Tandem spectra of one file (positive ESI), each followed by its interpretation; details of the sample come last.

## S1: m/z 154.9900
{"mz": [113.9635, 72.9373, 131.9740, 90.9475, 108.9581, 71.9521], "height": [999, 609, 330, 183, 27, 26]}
Likely inorganic or metal-containing ion. RT 1.1 min.

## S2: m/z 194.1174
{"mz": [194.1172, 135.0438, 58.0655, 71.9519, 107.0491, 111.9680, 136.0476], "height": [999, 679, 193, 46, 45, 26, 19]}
[M]+ of C11H16NO2; best candidate, uncertain: (4-carboxyphenyl)methyl-trimethylazanium, C[N+](C)(C)Cc1ccc(C(=O)O)cc1. RT 1.5 min.
Assigned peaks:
58.0655 C3H8N+
107.0491 C7H7O+ (C4H9NO lost)
135.0438 C8H7O2+ (C3H9N lost)
194.1172 C11H16NO2+ (precursor)
Structure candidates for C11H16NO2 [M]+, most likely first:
(4-carboxyphenyl)methyl-trimethylazanium, C[N+](C)(C)Cc1ccc(C(=O)O)cc1: 0.58
(3-carboxyphenyl)methyl-trimethylazanium, C[N+](C)(C)Cc1cccc(C(=O)O)c1: 0.06
none of these: 0.36

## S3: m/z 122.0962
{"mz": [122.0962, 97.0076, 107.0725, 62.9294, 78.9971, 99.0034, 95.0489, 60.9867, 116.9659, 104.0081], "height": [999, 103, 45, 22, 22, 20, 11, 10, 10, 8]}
Ion formula probably C8H12N+. RT 1.1 min.

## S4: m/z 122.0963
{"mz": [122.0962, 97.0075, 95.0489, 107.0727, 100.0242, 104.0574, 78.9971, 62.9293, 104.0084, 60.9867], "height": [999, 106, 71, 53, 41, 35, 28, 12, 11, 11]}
The ion is C8H12N+. This scan alone may not settle the call. RT 0.6 min.

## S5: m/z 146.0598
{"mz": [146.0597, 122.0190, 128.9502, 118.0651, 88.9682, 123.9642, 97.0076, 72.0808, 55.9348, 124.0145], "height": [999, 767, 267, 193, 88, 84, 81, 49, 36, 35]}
The ion is C9H8NO+. This scan alone may not settle the call. RT 1.1 min.

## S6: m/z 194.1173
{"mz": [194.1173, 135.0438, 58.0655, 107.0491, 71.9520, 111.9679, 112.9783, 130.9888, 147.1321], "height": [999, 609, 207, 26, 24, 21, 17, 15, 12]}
[M]+ of C11H16NO2; best candidate, uncertain: (4-carboxyphenyl)methyl-trimethylazanium, C[N+](C)(C)Cc1ccc(C(=O)O)cc1. RT 1.0 min.
Assigned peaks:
58.0655 C3H8N+
107.0491 C7H7O+ (C4H9NO lost)
135.0438 C8H7O2+ (C3H9N lost)
194.1173 C11H16NO2+ (precursor)
Structure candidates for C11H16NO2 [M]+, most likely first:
(4-carboxyphenyl)methyl-trimethylazanium, C[N+](C)(C)Cc1ccc(C(=O)O)cc1: 0.58
(3-carboxyphenyl)methyl-trimethylazanium, C[N+](C)(C)Cc1cccc(C(=O)O)c1: 0.06
none of these: 0.36

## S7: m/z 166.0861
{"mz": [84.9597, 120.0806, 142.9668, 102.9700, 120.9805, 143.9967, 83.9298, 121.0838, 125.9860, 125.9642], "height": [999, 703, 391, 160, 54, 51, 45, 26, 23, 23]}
The ion is C9H12NO2+. Some main peaks are unassigned, so the spectrum may be mixed. RT 0.6 min.

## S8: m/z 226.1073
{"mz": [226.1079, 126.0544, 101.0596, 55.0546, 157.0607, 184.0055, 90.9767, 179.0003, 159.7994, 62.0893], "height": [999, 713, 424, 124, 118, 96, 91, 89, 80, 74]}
Likely formula C11H15NO4 ([M+H]+, ion C11H16NO4+). This scan alone may not settle the call. RT 1.1 min.
Assigned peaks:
55.0546 C4H7+
101.0596 C5H9O2+
126.0544 C6H8NO2+
226.1079 C11H16NO4+ (precursor)
Structure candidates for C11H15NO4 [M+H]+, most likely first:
5-(3-hydroxy-2-methyl-4-oxo-1-pyridinyl)pentanoic acid, Cc1c(O)c(=O)ccn1CCCCC(=O)O: 0.15
Cc1cc(O)cc(=O)n1CCCCC(=O)O (in silico): 0.05
none of these: 0.80

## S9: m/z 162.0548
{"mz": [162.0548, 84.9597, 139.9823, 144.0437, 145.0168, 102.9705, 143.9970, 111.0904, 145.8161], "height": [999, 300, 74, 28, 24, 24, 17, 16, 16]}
Likely metal adduct ion. RT 1.1 min.

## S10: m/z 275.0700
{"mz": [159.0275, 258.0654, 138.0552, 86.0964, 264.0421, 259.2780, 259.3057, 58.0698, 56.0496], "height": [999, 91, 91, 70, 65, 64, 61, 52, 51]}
Low-mass fragments fit 138.0552 C7H8NO2+, 86.0964 C5H12N+, 56.0496 C3H6N+. RT 0.6 min.

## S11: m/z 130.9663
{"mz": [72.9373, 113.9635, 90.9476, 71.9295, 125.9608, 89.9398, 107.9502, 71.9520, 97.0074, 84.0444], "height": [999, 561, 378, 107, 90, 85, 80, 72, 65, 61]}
Likely inorganic or metal-containing ion. RT 0.9 min.

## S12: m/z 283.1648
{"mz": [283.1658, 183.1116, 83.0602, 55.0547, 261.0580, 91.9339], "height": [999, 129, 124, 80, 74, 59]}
Ion formula probably C14H23N2O4+. This scan alone may not settle the call. RT 0.9 min.
Assigned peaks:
55.0547 C4H7+
83.0602 C4H7N2+
183.1116 C9H15N2O2+
283.1658 C14H23N2O4+ (precursor)

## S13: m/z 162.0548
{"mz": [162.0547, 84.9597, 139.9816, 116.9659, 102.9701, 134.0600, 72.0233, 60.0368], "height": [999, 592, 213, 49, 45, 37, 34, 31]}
The ion is C9H8NO2+. This scan alone may not settle the call. RT 1.5 min.

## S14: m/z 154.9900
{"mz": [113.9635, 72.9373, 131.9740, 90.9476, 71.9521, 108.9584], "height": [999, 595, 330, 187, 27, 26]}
Likely inorganic or metal-containing ion. RT 0.6 min.

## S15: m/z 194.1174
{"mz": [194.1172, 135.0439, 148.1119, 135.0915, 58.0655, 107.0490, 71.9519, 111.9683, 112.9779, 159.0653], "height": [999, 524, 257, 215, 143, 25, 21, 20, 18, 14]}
[M]+ of C11H16NO2; best candidate, uncertain: (4-carboxyphenyl)methyl-trimethylazanium, C[N+](C)(C)Cc1ccc(C(=O)O)cc1. RT 0.6 min.
Assigned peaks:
58.0655 C3H8N+
107.0490 C7H7O+ (C4H9NO lost)
135.0439 C8H7O2+ (C3H9N lost)
148.1119 C10H14N+ (CH2O2 lost)
194.1172 C11H16NO2+ (precursor)
Structure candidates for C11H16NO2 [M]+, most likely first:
(4-carboxyphenyl)methyl-trimethylazanium, C[N+](C)(C)Cc1ccc(C(=O)O)cc1: 0.52
(3-carboxyphenyl)methyl-trimethylazanium, C[N+](C)(C)Cc1cccc(C(=O)O)c1: 0.06
none of these: 0.42

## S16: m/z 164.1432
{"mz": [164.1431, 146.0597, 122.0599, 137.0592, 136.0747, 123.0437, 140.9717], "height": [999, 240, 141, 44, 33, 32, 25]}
Ion formula probably C11H18N+. This scan alone may not settle the call. RT 1.2 min.

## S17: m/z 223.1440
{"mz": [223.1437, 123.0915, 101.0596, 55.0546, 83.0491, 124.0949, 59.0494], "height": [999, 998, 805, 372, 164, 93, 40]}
Ion formula probably C12H19N2O2+. RT 0.5 min.
Assigned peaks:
55.0546 C4H7+
83.0491 C5H7O+
101.0596 C5H9O2+
123.0915 C7H11N2+
223.1437 C12H19N2O2+ (precursor)

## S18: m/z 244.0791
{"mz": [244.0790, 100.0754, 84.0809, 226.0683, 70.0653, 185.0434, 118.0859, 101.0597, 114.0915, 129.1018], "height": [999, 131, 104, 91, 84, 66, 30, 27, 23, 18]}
Ion formula probably C8H15NNaO6+. This ion alone may not settle the call. RT 0.5 min.
Assigned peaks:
70.0653 C4H8N+
84.0809 C5H10N+
100.0754 C5H10NO+
101.0597 C5H9O2+
114.0915 C6H12NO+
118.0859 C5H12NO2+
185.0434 C8H9O5+ (H6NNaO lost)
226.0683 C8H13NNaO5+ (H2O lost)
244.0790 C8H15NNaO6+ (precursor)

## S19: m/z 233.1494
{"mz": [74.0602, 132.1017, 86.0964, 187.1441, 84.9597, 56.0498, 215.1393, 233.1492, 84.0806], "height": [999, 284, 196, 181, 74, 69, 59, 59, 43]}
Likely formula C10H20N2O4 ([M+H]+, ion C10H21N2O4+). RT 0.6 min.
Assigned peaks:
56.0498 C3H6N+
74.0602 C3H8NO+
84.0806 C5H10N+
86.0964 C5H12N+
132.1017 C6H14NO2+
187.1441 C9H19N2O2+ (CH2O2 lost)
215.1393 C10H19N2O3+ (H2O lost)
233.1492 C10H21N2O4+ (precursor)
Structure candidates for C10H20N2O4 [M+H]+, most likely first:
Threonylleucine, CC(C)CC(NC(=O)C(N)C(C)O)C(=O)O: 0.30
Thr-Ile, CCC(C)C(NC(=O)C(N)C(C)O)C(=O)O: 0.10
none of these: 0.60

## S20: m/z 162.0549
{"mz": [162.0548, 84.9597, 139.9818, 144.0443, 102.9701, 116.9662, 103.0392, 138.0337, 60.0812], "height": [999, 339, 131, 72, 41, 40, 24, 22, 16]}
Likely metal adduct ion. RT 0.6 min.

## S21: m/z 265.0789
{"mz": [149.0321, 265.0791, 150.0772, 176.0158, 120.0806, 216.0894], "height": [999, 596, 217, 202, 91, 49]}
Likely Thymidine, Cc1cn(C2CC(O)C(CO)O2)c(=O)[nH]c1=O (C10H14N2O5, [M+Na]+). RT 0.5 min.
Assigned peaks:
120.0806 C8H10N+
149.0321 C5H6N2NaO2+
265.0791 C10H14N2NaO5+ (precursor)
Structure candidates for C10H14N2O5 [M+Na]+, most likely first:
Thymidine, Cc1cn(C2CC(O)C(CO)O2)c(=O)[nH]c1=O: 0.80
none of these: 0.20

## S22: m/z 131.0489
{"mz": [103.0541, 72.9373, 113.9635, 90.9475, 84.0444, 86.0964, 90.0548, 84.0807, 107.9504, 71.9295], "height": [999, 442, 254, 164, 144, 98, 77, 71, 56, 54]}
The ion is C9H7O+. Some main peaks are unassigned, so the spectrum may be mixed. RT 0.5 min.

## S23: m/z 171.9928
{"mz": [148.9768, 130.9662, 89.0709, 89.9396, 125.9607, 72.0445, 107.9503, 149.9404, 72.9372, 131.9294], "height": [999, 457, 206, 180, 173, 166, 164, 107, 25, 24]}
Likely inorganic or metal-containing ion. RT 0.8 min.

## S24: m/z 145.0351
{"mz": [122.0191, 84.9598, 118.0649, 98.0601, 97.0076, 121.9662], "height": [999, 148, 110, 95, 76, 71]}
No annotation. RT 1.0 min.

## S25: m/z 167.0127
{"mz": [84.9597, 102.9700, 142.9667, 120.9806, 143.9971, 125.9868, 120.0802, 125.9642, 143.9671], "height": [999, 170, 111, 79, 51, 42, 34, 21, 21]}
Likely inorganic or metal-containing ion. RT 1.5 min.

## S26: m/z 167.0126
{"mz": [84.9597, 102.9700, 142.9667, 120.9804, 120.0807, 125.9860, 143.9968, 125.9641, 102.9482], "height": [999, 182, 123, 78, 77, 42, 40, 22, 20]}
Likely inorganic or metal-containing ion. RT 0.9 min.

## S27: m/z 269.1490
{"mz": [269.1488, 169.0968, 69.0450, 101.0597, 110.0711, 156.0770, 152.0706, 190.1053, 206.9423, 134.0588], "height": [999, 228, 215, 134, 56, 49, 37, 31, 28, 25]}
Ion formula probably C13H21N2O4+. This ion alone may not settle the call. RT 0.5 min.
Assigned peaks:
69.0450 C3H5N2+
101.0597 C5H9O2+
152.0706 C8H10NO2+
169.0968 C8H13N2O2+
269.1488 C13H21N2O4+ (precursor)

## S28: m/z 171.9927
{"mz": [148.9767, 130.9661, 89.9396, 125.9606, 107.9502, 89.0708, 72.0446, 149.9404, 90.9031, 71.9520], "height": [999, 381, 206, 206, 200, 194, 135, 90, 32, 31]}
Likely inorganic or metal-containing ion. RT 1.4 min.

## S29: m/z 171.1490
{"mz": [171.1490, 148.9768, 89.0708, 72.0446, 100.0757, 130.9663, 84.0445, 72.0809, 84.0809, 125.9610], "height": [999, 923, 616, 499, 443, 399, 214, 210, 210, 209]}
Ion formula probably C9H19N2O+. RT 0.4 min.
Assigned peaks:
72.0446 C3H6NO+ (C6H13N lost)
72.0809 C4H10N+ (C5H9NO lost)
84.0445 C4H6NO+ (C5H13N lost)
84.0809 C5H10N+ (C4H9NO lost)
89.0708 C3H9N2O+ (C6H10 lost)
100.0757 C5H10NO+ (C4H9N lost)
171.1490 C9H19N2O+ (precursor)

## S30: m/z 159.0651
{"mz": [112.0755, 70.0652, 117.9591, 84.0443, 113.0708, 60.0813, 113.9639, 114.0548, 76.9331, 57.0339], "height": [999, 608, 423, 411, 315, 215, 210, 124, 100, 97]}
Low-mass fragments fit 114.0548 C5H8NO2+, 113.0708 C5H9N2O+, 84.0443 C4H6NO+, 57.0339 C3H5O+. Commonly read as 84.0443 (glutamate or glutamine fragment), though other structures fit. RT 0.5 min.

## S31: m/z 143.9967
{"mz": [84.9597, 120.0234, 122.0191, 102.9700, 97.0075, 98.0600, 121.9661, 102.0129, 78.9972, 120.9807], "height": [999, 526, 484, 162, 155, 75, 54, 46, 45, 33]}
Likely inorganic or metal-containing ion. This scan alone may not settle the call. RT 1.1 min.

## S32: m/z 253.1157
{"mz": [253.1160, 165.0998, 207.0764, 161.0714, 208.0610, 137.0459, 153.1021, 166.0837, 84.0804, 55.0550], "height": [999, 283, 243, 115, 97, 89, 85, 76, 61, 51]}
[M+Na]+ of C10H18N2O4; best candidate, uncertain: N,N'-Diacetyl-lysine, CC(=O)NCCCCC(NC(C)=O)C(=O)O. Class: Carboxylic acids and derivatives. RT 0.5 min.
Assigned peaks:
55.0550 C4H7+
84.0804 C5H10N+
153.1021 C8H13N2O+
161.0714 C9H9N2O+ (CH9NaO3 lost)
165.0998 C7H14N2NaO+ (C3H4O3 lost)
166.0837 C7H13NNaO2+ (C3H5NO2 lost)
253.1160 C10H18N2NaO4+ (precursor)
Structure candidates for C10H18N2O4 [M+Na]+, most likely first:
N,N'-Diacetyl-lysine, CC(=O)NCCCCC(NC(C)=O)C(=O)O: 0.70
none of these: 0.30

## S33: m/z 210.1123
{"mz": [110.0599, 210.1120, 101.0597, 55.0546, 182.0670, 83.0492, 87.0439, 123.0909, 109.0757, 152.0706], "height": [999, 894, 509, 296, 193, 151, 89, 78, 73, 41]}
Likely formula C11H15NO3 ([M+H]+, ion C11H16NO3+). RT 0.5 min.
Assigned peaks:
55.0546 C4H7+
83.0492 C5H7O+
87.0439 C4H7O2+
101.0597 C5H9O2+
110.0599 C6H8NO+
152.0706 C8H10NO2+ (C3H6O lost)
210.1120 C11H16NO3+ (precursor)

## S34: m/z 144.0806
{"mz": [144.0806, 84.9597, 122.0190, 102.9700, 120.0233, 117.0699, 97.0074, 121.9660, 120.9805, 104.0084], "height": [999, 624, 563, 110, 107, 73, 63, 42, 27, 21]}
Ion formula probably C10H10N+. The call may need more than this one scan. Some main peaks are unassigned, so the spectrum may be mixed. RT 1.2 min.

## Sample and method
Sample origin: Rattus norvegicus
Acquired on: Q Exactive
Extract: 50% MeOH
Setting: site NY
Material: cecum
Method: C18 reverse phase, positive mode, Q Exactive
Title: CMI - SEED - Cecum Metabolomics
Repository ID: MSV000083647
